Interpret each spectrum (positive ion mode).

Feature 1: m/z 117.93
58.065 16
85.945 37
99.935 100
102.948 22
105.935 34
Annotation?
Reads as inorganic or metal-containing ion. Eluted at 2.5 min.

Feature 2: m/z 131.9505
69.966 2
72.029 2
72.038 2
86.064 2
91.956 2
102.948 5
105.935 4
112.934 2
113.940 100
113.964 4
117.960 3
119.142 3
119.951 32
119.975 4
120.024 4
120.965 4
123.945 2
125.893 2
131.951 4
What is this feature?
Reads as inorganic or metal-containing ion. Eluted at 3.0 min.

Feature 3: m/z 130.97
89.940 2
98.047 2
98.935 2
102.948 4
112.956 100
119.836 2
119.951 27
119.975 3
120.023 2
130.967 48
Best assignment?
Reads as inorganic or metal-containing ion. Eluted at 1.7 min.

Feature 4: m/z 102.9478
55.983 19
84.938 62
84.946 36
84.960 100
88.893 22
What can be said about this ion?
Reads as inorganic or metal-containing ion. Eluted at 1.5 min.

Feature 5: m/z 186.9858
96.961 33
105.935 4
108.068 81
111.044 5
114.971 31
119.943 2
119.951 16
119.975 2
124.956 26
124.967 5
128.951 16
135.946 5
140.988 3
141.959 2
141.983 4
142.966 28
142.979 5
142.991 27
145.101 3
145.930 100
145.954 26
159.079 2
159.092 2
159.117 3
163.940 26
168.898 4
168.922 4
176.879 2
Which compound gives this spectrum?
Reads as inorganic or metal-containing ion. Eluted at 3.0 min.

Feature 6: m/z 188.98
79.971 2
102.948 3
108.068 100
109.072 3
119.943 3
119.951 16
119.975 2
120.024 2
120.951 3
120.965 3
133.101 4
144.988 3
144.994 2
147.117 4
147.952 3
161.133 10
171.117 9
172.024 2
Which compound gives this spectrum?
Not annotated. Eluted at 3.0 min.

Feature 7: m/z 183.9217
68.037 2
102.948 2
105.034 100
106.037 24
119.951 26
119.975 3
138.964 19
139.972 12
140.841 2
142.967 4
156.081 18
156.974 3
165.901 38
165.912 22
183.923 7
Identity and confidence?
Reads as inorganic or metal-containing ion. This scan alone may not settle the call. Eluted at 1.7 min.

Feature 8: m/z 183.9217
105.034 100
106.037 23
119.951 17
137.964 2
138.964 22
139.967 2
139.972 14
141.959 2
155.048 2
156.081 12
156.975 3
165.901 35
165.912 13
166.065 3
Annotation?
Unassigned. Eluted at 2.8 min.

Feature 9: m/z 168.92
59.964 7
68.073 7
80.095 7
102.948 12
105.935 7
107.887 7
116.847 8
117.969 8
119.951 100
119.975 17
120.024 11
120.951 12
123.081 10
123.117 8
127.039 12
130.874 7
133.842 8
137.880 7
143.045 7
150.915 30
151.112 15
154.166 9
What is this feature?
Unassigned. Eluted at 3.0 min.

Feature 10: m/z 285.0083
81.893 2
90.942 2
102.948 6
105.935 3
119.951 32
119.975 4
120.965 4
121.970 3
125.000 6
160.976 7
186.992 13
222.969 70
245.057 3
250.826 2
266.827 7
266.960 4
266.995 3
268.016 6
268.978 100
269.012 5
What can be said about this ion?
Reads as inorganic or metal-containing ion. Eluted at 3.4 min.

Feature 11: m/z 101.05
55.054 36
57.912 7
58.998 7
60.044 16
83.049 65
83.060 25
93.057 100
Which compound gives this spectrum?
No confident match or formula. Eluted at 3.1 min.

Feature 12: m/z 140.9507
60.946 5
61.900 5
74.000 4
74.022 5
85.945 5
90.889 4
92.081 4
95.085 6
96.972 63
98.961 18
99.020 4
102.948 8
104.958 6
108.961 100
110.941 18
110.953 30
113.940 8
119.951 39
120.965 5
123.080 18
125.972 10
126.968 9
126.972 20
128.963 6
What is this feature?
Reads as inorganic or metal-containing ion. Eluted at 2.7 min.

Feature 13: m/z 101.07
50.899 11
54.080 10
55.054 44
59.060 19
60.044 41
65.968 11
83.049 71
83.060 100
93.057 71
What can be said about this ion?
Unknown. Eluted at 1.7 min.

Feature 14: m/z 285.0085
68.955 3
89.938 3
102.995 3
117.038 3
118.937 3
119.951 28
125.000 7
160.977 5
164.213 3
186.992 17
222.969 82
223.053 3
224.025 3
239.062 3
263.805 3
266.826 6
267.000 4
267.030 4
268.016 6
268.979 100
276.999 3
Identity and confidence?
Reads as inorganic or metal-containing ion. Eluted at 2.3 min.

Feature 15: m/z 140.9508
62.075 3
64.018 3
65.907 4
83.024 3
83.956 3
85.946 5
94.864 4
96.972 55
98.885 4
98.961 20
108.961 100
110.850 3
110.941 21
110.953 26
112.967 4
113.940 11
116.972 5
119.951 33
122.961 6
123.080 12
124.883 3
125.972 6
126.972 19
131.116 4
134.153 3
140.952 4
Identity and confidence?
Reads as inorganic or metal-containing ion. Eluted at 1.5 min.

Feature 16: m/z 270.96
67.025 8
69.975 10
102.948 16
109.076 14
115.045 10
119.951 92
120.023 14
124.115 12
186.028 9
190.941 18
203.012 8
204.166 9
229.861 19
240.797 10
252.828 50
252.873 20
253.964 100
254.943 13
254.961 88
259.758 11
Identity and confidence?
Reads as inorganic or metal-containing ion. Eluted at 2.0 min.

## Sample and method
Source given for the study: environmental samples
Instrument: LTQ Orbitrap Velos Pro
Run details: time: day 0; microcosm type: biotic; treatment: DBNPA biocide; health: hydraulic fracturing unimpacted; setting: East Elk stream; material: stream water
Study: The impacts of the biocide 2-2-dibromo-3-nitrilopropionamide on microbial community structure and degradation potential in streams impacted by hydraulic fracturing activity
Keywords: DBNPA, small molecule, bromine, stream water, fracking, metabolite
